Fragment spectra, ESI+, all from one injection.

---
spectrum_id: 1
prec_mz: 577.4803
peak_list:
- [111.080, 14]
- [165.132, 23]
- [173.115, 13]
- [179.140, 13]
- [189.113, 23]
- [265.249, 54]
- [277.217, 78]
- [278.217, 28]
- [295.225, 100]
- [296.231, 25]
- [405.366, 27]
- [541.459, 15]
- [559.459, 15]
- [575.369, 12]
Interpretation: Best ion formula, uncertain: C36H65O5+. This scan alone may not settle the call. Some main peaks are unassigned, so the spectrum may be mixed. Retention time: 509 s.

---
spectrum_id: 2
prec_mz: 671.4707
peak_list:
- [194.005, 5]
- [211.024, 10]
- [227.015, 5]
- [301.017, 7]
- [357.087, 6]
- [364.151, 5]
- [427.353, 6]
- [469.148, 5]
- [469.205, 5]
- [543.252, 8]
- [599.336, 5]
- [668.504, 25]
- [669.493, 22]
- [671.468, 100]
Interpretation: No confident match or formula. Retention time: 509 s.

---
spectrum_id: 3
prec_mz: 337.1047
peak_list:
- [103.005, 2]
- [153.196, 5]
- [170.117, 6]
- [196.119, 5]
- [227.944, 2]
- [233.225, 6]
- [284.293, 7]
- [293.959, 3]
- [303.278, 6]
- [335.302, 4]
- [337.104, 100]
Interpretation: Best ion formula, uncertain: C18H18NaO5+. This ion alone may not settle the call. Retention time: 512 s.

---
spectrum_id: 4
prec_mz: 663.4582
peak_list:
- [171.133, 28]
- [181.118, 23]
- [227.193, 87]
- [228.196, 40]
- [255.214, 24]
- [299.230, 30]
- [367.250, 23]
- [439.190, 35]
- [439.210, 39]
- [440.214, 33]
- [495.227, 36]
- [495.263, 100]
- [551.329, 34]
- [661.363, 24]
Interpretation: Best ion formula, uncertain: C42H64O4P+. This scan alone may not settle the call. Retention time: 538 s.

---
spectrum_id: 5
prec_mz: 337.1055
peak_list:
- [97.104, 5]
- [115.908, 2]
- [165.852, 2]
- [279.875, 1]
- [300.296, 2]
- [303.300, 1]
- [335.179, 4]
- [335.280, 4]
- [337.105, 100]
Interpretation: Best ion formula, uncertain: C18H18NaO5+. This ion alone may not settle the call. Retention time: 547 s.

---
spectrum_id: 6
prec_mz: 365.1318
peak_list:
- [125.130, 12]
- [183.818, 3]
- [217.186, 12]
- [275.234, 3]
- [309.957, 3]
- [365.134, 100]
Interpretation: Best ion formula, uncertain: C20H22NaO5+. This ion alone may not settle the call. Retention time: 555 s.

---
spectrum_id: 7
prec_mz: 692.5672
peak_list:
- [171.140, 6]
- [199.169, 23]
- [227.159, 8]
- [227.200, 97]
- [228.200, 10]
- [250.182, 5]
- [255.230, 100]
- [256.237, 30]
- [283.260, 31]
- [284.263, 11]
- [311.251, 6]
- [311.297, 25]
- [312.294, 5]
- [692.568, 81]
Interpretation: Likely formula C38H74O9 ([M+NH4]+, ion C38H78NO9+). Estimated probability 0.88. Retention time: 572 s.
Chance of each structure for C38H74O9 [M+NH4]+: CCCCCCCCCCCCCC(=O)OCCOCCOCCOCCOCCOCCOC(=O)CCCCCCCCCCC (in silico), p=0.22 | none of these, p=0.78
Annotated peaks: 199.169 = C12H23O2+ | 227.200 = C14H27O2+ | 250.182 = C15H24NO2+ | 255.230 = C16H31O2+ | 311.297 = C20H39O2+ | 692.568 = precursor

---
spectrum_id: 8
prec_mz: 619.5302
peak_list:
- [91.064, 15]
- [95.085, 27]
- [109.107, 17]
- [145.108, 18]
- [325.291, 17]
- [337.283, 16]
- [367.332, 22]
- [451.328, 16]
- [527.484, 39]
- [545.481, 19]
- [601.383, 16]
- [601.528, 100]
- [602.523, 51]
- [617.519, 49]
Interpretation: Best ion formula, uncertain: C39H71O5+. This scan alone may not settle the call. Retention time: 575 s.

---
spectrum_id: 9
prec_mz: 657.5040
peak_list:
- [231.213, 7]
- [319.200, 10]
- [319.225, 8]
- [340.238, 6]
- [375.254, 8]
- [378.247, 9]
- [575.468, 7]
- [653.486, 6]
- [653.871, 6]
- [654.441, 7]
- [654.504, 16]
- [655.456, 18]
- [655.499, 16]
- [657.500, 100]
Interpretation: Best ion formula, uncertain: C39H70NaO6+. This ion alone may not settle the call. Retention time: 582 s.

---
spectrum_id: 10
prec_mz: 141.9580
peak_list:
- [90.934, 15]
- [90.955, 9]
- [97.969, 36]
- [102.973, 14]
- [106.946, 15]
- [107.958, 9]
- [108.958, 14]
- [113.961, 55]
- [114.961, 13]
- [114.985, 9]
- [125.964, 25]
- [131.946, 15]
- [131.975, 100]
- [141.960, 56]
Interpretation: Reads as inorganic or metal-containing ion. This scan alone may not settle the call. Estimated probability 0.78. Retention time: 598 s.

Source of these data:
Sample origin: Homo sapiens
Instrument: maXis
Study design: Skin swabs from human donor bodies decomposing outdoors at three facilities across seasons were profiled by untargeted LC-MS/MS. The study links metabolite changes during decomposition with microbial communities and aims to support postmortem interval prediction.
Clinical group: deceased
Material: skin swab
Treatment: decomposition of donor body outdoors
Method: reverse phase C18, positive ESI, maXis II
Extract: 80% methanol
Project: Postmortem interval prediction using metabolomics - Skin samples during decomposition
